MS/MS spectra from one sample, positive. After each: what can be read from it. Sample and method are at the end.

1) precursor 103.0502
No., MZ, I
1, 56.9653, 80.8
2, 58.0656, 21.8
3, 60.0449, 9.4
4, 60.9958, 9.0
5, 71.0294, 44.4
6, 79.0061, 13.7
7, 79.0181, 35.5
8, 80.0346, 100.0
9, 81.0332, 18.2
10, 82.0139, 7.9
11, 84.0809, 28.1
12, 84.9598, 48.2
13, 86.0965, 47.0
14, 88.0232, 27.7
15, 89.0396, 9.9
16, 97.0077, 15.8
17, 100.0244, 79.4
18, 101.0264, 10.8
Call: Ion formula probably C3H7N2O2+. This spectrum alone may not be enough to confirm it. Some main peaks are unassigned, so the spectrum may be mixed. Retention time: 0.3 min.

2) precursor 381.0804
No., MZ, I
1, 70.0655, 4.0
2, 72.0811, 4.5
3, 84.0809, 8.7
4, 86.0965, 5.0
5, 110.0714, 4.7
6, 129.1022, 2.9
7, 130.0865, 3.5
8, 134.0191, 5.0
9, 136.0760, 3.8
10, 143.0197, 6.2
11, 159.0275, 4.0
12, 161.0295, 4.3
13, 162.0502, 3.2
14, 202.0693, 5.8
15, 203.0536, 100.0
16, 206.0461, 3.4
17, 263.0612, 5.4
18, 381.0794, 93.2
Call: By mass alone: 86.0965 C5H12N+, 84.0809 C5H10N+. Formula: undetermined. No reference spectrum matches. Retention time: 0.3 min.

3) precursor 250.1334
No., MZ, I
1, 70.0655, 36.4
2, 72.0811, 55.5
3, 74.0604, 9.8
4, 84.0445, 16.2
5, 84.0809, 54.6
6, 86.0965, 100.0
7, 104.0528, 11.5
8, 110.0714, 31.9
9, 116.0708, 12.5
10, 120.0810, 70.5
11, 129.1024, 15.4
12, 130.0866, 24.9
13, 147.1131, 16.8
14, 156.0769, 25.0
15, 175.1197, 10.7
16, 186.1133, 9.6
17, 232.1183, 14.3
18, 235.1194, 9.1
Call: By mass alone: 120.0810 C8H10N+, 86.0965 C5H12N+, 84.0809 C5H10N+, 72.0811 C4H10N+, 70.0655 C4H8N+. Often a marker: 120.0810 (phenylalanine immonium), 86.0965 (leucine or isoleucine immonium), 84.0809 (lysine or pipecolate immonium); isomers are possible. Formula: undetermined. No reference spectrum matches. Retention time: 1.0 min.

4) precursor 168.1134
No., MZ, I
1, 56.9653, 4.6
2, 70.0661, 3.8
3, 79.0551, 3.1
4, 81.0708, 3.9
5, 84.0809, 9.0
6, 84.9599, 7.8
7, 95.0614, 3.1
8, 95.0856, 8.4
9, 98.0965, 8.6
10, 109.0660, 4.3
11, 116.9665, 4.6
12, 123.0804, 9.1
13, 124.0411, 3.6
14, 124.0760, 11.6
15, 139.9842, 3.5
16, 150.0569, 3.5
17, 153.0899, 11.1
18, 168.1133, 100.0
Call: Assigned ions: 124.0760 C7H10NO+, 98.0965 C6H12N+, 84.0809 C5H10N+. C8H14N3O+; most likely C8H13N3O as [M+H]+. No structure assigned. Estimated probability 0.78. Retention time: 1.6 min.

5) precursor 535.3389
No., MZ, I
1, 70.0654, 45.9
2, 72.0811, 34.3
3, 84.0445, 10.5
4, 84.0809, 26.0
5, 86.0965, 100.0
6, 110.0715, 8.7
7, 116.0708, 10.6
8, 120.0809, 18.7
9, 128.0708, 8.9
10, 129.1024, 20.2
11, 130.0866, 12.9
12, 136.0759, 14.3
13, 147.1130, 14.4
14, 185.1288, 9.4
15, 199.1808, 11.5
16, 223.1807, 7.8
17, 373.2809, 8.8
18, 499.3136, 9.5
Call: C24H47N4O9+; most likely C24H46N4O9 as [M+H]+. No structure assigned. Estimated probability 0.82. Retention time: 2.2 min.

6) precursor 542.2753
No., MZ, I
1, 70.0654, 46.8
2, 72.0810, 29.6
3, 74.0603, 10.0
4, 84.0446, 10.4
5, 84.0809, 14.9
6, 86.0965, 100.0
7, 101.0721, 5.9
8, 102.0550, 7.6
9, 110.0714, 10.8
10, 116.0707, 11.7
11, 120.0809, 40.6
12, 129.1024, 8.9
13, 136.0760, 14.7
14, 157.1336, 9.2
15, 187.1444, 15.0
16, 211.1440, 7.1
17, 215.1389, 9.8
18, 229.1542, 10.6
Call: By mass alone: 120.0809 C8H10N+, 86.0965 C5H12N+, 84.0809 C5H10N+, 72.0810 C4H10N+, 70.0654 C4H8N+. Often a marker: 120.0809 (phenylalanine immonium), 86.0965 (leucine or isoleucine immonium), 70.0654 (proline immonium); isomers are possible. Formula: undetermined. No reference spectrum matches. Retention time: 2.8 min.

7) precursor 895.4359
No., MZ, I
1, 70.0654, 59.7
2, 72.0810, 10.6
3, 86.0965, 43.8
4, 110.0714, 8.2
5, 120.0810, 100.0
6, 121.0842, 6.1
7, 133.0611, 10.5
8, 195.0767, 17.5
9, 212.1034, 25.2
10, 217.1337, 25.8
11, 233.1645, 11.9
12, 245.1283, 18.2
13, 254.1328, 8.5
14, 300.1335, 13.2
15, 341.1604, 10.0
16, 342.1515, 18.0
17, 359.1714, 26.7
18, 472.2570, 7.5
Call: C42H59N10O12+; most likely C42H58N10O12 as [M+H]+. No structure assigned. Estimated probability 0.80. Retention time: 3.0 min.

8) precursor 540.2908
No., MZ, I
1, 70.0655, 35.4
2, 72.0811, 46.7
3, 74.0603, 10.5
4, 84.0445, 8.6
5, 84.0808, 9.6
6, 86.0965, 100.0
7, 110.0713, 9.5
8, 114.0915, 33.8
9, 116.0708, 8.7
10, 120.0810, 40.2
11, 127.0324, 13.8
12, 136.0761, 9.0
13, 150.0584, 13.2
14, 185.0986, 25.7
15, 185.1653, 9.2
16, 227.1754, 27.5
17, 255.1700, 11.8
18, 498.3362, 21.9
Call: By mass alone: 120.0810 C8H10N+, 86.0965 C5H12N+, 74.0603 C3H8NO+, 72.0811 C4H10N+, 70.0655 C4H8N+. Often a marker: 120.0810 (phenylalanine immonium), 86.0965 (leucine or isoleucine immonium), 70.0655 (proline immonium); isomers are possible. Formula: undetermined. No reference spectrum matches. Retention time: 3.2 min.

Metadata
Organism: Mus musculus
Acquired on: Q-Exactive
Preparation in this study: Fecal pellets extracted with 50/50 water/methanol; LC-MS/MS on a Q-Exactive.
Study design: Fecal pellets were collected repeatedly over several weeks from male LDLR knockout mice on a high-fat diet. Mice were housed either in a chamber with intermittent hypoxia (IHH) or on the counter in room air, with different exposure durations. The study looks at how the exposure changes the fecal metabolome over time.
This injection: material: feces; medium: high-fat diet; dose: 8 weeks; treatment: intermittent hypoxia (IHH); genotype: LDLR knockout; setting: In chamber; cage: 1; extract: 50/50 water/methanol; time: collection 1; latitude and longitude as deposited: 32.84 N, 117.26 W
Project: Mouse Fecal Metabolites
Repository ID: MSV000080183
